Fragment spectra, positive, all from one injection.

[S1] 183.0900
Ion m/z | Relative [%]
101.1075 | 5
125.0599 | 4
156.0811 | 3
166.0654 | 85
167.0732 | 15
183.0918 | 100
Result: Likely formula C12H10N2 ([M+H]+, ion C12H11N2+). RT = 270 s.
Peaks: 166.0654 C12H8N+ loss of NH3; 167.0732 C12H9N+•; 183.0918 precursor

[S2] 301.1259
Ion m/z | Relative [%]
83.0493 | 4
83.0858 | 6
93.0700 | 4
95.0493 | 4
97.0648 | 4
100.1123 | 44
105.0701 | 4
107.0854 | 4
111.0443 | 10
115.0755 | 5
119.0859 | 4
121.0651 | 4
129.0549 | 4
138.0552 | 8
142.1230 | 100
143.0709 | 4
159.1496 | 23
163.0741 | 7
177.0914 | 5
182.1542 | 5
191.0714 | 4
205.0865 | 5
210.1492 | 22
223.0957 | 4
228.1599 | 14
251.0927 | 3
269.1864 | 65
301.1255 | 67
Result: Fragments with one fitting formula: 142.1230 C8H16NO+, 138.0552 C7H8NO2+, 115.0755 C6H11O2+, 111.0443 C6H7O2+, 100.1123 C6H14N+, 83.0858 C6H11+. RT = 291 s

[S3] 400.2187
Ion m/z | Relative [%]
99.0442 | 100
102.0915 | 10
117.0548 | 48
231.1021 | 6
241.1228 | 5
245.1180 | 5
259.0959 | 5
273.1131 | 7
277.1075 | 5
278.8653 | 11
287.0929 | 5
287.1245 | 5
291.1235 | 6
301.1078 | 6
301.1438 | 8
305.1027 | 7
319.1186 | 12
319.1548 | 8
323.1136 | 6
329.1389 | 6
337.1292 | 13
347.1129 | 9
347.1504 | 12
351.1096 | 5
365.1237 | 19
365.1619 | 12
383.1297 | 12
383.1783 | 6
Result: Likely formula C16H30O10 ([M+NH4]+, ion C16H34NO10+). This scan alone may not settle the call. RT = 271 s.
Structure candidates for C16H30O10 [M+NH4]+, most likely first: O=C(O)CCOCCOCCOCCOCCOCCOCCC(=O)O, p=0.11; COC(=O)COCCOCCOCCOCCOCCOCC(=O)OC, p=0.03; not listed, p=0.86
Peaks: 99.0442 C5H7O2+; 117.0548 C5H9O3+

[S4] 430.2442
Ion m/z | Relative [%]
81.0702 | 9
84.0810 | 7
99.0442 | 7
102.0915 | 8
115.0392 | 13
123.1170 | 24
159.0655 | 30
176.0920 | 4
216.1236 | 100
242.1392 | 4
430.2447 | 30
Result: [M+H]+ of C21H35NO8, probably COC(=O)CCC(=O)OCCN1C(C)(C)CC(OC(=O)CCC(=O)OC)CC1(C)C. Likely class: Carboxylic acids and derivatives. RT = 295 s.
Structure candidates for C21H35NO8 [M+H]+, most likely first: COC(=O)CCC(=O)OCCN1C(C)(C)CC(OC(=O)CCC(=O)OC)CC1(C)C, p=0.78; not listed, p=0.22
Peaks: 81.0702 C6H9+; 84.0810 C5H10N+ tetrahydropyridinium (piperidine type); 99.0442 C5H7O2+; 102.0915 C5H12NO+; 115.0392 C5H7O3+; 123.1170 C9H15+; 159.0655 C7H11O4+; 176.0920 C7H14NO4+; 216.1236 C10H18NO4+; 242.1392 C12H20NO4+; 430.2447 precursor

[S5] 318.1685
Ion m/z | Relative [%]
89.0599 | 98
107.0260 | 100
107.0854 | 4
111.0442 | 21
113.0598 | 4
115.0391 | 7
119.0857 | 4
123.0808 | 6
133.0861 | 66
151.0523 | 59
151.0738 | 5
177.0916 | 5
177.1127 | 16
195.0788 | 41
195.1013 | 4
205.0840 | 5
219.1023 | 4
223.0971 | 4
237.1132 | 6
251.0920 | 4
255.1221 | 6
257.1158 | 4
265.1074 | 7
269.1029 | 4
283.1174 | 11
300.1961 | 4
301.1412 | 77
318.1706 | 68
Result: [M+NH4]+ of C12H25ClO6; best candidate, uncertain: OCCOCCOCCOCCOCCOCCCl. RT = 269 s.
Structure candidates for C12H25ClO6 [M+NH4]+, most likely first: OCCOCCOCCOCCOCCOCCCl, p=0.55; not listed, p=0.45
Peaks: 89.0599 C4H9O2+; 107.0260 C4H8ClO+; 111.0442 C6H7O2+; 115.0391 C5H7O3+; 123.0808 C8H11O+; 133.0861 C6H13O3+; 151.0523 C6H12ClO2+; 301.1412 C12H26ClO6+ loss of NH3; 318.1706 precursor

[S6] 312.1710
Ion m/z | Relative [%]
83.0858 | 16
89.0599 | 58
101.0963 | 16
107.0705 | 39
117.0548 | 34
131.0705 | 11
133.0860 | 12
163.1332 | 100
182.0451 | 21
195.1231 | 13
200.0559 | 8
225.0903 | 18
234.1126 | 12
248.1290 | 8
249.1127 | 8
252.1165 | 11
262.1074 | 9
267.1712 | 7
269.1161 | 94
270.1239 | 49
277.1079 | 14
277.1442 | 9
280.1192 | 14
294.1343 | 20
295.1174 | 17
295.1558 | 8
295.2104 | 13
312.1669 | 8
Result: Neutral losses: C3H6 to 270.1239. Fragments with one fitting formula: 107.0705 C4H11O3+, 101.0963 C6H13O+, 89.0599 C4H9O2+, 83.0858 C6H11+. Possible markers: 89.0599 (polyethylene glycol unit). RT = 274 s

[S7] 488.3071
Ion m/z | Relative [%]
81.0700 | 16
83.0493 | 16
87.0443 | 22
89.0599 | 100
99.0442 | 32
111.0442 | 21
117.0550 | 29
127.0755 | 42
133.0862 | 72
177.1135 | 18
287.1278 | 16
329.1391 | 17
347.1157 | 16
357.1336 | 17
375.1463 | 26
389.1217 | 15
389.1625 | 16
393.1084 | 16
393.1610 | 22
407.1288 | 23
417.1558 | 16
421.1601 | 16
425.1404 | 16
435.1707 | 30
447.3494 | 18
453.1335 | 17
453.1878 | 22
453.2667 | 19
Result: Likely formula C21H42O11 ([M+NH4]+, ion C21H46NO11+). RT = 302 s

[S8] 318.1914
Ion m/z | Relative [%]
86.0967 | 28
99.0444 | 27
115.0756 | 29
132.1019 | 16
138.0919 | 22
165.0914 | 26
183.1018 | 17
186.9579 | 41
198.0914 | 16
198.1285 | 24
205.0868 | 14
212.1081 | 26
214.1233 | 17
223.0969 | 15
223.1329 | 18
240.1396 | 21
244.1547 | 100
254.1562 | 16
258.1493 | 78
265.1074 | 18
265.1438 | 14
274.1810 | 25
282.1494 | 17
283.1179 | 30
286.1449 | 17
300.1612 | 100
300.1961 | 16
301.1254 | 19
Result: Ion formula probably C15H28NO6+. This scan alone may not settle the call. RT = 246 s

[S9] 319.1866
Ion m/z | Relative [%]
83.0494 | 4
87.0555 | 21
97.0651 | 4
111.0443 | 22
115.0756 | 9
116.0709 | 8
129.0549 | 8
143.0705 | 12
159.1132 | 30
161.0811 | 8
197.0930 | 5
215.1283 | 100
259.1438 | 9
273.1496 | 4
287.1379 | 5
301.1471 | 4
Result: Formula candidates: C14H27N2O6+ (76% of fragment height). The first would be C14H26N2O6 as [M+H]+. If C14H27N2O6+: assigned ions: 215.1283 C11H19O4+, 161.0811 C7H13O4+, 159.1132 C7H15N2O2+, 143.0705 C7H11O3+, 129.0549 C6H9O3+, 116.0709 C5H10NO2+, 115.0756 C6H11O2+, 111.0443 C6H7O2+, 87.0555 C3H7N2O+. RT = 293 s

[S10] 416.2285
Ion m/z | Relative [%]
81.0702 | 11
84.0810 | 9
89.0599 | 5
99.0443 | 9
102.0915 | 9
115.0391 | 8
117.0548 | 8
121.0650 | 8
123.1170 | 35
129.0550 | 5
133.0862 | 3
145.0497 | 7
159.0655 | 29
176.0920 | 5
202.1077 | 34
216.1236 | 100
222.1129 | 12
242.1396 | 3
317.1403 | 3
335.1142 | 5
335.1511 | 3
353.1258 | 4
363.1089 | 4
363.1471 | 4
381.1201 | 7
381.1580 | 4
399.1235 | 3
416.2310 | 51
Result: Formula candidates: C20H34NO8+ (87% of fragment height). If C20H34NO8+: fragment formulas: 222.1129 C12H16NO3+, 216.1236 C10H18NO4+, 202.1077 C9H16NO4+, 176.0920 C7H14NO4+, 159.0655 C7H11O4+, 145.0497 C6H9O4+, 129.0550 C6H9O3+, 123.1170 C9H15+, 121.0650 C8H9O+, 117.0548 C5H9O3+, 115.0391 C5H7O3+, 99.0443 C5H7O2+, 89.0599 C4H9O2+, 81.0702 C6H9+. RT = 242 s

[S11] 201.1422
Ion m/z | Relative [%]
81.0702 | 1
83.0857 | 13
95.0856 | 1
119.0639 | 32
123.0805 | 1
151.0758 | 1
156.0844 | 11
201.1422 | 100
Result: Likely formula C10H20N2S ([M+H]+, ion C10H21N2S+). RT = 280 s.
Structure candidates for C10H20N2S [M+H]+, most likely first: 1-cyclohexyl-1,3,3-trimethylthiourea, CN(C)C(=S)N(C)C1CCCCC1, p=0.39; not listed, p=0.61
Peaks: 83.0857 C6H11+; 119.0639 C4H11N2S+ loss of C6H10; 156.0844 C8H14NS+ loss of C2H7N; 201.1422 precursor

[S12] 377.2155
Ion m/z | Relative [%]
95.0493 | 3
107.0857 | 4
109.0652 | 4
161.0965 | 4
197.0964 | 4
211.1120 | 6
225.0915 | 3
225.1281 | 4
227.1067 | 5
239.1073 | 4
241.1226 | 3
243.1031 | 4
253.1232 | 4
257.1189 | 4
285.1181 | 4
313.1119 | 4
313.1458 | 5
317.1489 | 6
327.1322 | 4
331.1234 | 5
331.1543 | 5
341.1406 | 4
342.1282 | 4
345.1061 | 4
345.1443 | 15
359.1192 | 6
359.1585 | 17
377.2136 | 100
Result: Fragments with one fitting formula: 109.0652 C7H9O+, 107.0857 C8H11+, 95.0493 C6H7O+. RT = 270 s

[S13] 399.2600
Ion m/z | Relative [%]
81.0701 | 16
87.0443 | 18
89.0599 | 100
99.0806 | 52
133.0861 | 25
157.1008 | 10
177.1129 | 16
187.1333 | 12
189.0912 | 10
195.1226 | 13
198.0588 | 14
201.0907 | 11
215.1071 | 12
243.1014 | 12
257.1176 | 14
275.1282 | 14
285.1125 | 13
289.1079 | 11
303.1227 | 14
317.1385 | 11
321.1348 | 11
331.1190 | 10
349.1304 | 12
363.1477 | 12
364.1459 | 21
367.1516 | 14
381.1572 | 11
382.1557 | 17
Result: Likely formula C18H38O9 ([M+H]+, ion C18H39O9+). RT = 280 s.
Peaks: 81.0701 C6H9+; 87.0443 C4H7O2+; 89.0599 C4H9O2+; 99.0806 C6H11O+; 133.0861 C6H13O3+; 157.1008 C12H13+; 177.1129 C8H17O4+; 187.1333 C10H19O3+; 189.0912 C12H13O2+; 195.1226 C8H19O5+; 201.0907 C13H13O2+; 215.1071 C14H15O2+

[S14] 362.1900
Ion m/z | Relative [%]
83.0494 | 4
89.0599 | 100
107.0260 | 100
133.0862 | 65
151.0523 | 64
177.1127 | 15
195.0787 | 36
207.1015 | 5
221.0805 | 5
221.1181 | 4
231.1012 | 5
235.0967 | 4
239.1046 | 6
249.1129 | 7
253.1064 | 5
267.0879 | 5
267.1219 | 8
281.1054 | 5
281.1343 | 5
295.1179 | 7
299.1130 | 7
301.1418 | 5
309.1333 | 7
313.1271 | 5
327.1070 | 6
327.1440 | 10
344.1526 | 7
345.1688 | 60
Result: Fragments with one fitting formula: 133.0862 C6H13O3+, 89.0599 C4H9O2+. Possible markers: 133.0862 (polyethylene glycol unit), 89.0599 (polyethylene glycol unit). RT = 287 s

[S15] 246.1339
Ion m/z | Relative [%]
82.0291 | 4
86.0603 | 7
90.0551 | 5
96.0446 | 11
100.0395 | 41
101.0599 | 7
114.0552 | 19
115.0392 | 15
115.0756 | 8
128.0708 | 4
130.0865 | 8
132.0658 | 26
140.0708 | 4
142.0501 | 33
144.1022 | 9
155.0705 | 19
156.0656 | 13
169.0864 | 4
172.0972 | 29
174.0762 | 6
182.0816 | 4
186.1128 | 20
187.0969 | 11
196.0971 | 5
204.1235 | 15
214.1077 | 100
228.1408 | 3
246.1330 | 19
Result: Likely formula C11H19NO5 ([M+H]+, ion C11H20NO5+). RT = 267 s.
Peaks: 86.0603 C4H8NO+; 90.0551 C3H8NO2+; 96.0446 C5H6NO+; 100.0395 C4H6NO2+; 101.0599 C5H9O2+; 114.0552 C5H8NO2+; 115.0392 C5H7O3+; 115.0756 C6H11O2+; 128.0708 C6H10NO2+; 130.0865 C6H12NO2+; 132.0658 C5H10NO3+; 140.0708 C7H10NO2+; 142.0501 C6H8NO3+; 144.1022 C7H14NO2+; 155.0705 C8H11O3+ loss of C3H9NO2; 156.0656 C7H10NO3+ loss of C4H10O2; 172.0972 C8H14NO3+ loss of C3H6O2; 174.0762 C7H12NO4+ loss of C4H8O; 186.1128 C9H16NO3+ loss of C2H4O2; 187.0969 C9H15O4+ loss of C2H5NO; 196.0971 C10H14NO3+ loss of CH6O2; 204.1235 C9H18NO4+ loss of C2H2O; 214.1077 C10H16NO4+ loss of CH4O; 246.1330 precursor

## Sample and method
Source given for the study: environmental samples
Instrument: Q Exactive
Preparation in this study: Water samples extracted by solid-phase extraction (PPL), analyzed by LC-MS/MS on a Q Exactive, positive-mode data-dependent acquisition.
Extract: solid-phase extraction (PPL)
Setting: coral reef, Moorea
Material: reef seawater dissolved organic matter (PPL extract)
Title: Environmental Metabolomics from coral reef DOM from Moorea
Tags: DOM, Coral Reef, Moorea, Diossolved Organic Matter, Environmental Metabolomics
